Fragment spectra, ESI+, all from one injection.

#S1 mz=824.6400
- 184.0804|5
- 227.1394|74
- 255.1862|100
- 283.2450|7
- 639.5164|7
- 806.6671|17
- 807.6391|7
The ion is C44H90NO12+. This scan alone may not settle the call. Much of the strong signal is not assigned to this ion. Retention time: 2769 s.

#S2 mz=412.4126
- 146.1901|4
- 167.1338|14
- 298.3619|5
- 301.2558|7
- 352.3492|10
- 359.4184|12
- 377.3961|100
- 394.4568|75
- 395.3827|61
Best ion formula, uncertain: C26H54NO2+. Much of the strong signal is not assigned to this ion. Retention time: 2790 s.

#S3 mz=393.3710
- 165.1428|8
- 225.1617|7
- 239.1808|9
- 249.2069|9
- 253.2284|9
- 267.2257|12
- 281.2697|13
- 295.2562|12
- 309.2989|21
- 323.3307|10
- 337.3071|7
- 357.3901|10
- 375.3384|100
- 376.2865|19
Best ion formula, uncertain: C26H49O2+. This scan alone may not settle the call. Much of the strong signal is not assigned to this ion. Retention time: 2741 s.

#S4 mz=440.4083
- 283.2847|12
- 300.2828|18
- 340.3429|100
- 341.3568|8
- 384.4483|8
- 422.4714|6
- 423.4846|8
The ion is C27H54NO3+. This scan alone may not settle the call. Much of the strong signal is not assigned to this ion. Retention time: 2715 s.

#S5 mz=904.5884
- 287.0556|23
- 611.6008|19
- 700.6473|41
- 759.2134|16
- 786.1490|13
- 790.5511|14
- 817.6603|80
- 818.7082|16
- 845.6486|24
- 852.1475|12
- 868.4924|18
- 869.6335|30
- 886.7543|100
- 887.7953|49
Best ion formula, uncertain: C47H87NO13P+. Much of the strong signal is not assigned to this ion. Retention time: 2775 s.

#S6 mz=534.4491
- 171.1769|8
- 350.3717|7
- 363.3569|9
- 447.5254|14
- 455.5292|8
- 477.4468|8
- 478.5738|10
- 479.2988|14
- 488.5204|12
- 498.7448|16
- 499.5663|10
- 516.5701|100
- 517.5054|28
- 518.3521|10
Best ion formula, uncertain: C33H60NO4+. This scan alone may not settle the call. Much of the strong signal is not assigned to this ion. Retention time: 2716 s.

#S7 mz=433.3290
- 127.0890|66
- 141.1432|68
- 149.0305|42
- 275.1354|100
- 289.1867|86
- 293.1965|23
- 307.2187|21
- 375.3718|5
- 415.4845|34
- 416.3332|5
The ion is C27H45O4+. This scan alone may not settle the call. Much of the strong signal is not assigned to this ion. Retention time: 2772 s.

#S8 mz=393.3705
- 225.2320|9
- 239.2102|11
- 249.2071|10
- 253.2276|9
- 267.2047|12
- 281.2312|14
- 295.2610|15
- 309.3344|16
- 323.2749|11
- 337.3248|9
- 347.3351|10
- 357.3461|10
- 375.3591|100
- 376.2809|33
Best ion formula, uncertain: C26H49O2+. Retention time: 2806 s.

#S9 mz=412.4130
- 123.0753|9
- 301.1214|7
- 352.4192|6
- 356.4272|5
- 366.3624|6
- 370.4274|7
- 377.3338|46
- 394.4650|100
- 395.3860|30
Best ion formula, uncertain: C26H54NO2+. Much of the strong signal is not assigned to this ion. Retention time: 2729 s.

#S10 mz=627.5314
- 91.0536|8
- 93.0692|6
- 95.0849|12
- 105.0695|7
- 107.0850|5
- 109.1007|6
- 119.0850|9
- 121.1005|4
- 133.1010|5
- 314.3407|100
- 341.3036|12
Best ion formula, uncertain: C41H71O4+. Much of the strong signal is not assigned to this ion. Retention time: 2742 s.

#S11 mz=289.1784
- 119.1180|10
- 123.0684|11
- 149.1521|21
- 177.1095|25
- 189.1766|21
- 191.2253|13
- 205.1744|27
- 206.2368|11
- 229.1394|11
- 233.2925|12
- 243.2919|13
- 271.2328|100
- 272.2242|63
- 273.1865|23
Best ion formula, uncertain: C18H25O3+. This scan alone may not settle the call. Much of the strong signal is not assigned to this ion. Retention time: 2717 s.

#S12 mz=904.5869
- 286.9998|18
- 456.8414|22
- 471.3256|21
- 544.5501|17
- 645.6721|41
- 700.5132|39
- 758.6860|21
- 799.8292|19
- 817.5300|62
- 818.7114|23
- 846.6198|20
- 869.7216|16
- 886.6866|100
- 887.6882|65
Best ion formula, uncertain: C47H87NO13P+. This scan alone may not settle the call. Retention time: 2713 s.

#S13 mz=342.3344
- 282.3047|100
Best ion formula, uncertain: C21H44NO2+. Much of the strong signal is not assigned to this ion. Retention time: 2791 s.

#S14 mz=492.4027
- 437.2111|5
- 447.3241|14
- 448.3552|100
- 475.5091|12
Best ion formula, uncertain: C30H54NO4+. This scan alone may not settle the call. Confidence 0.80. Retention time: 2748 s.
Peak formulas, by exact mass: m/z 448.3552 C28H48O4+•

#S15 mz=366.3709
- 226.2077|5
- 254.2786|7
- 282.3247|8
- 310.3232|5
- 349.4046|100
The ion is C24H48NO+. This scan alone may not settle the call. Much of the strong signal is not assigned to this ion. Retention time: 2755 s.

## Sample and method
Organism or sample type: Homo sapiens
Mass spectrometer: LTQ Orbitrap Velos
Study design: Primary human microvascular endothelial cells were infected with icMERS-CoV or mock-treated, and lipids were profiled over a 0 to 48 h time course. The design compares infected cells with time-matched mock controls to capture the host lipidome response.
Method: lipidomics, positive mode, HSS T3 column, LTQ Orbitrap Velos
Time: 12 h
Extract: MPLEx chloroform phase (lipids)
Material: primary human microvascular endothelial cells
Treatment: icMERS-CoV infection
Title: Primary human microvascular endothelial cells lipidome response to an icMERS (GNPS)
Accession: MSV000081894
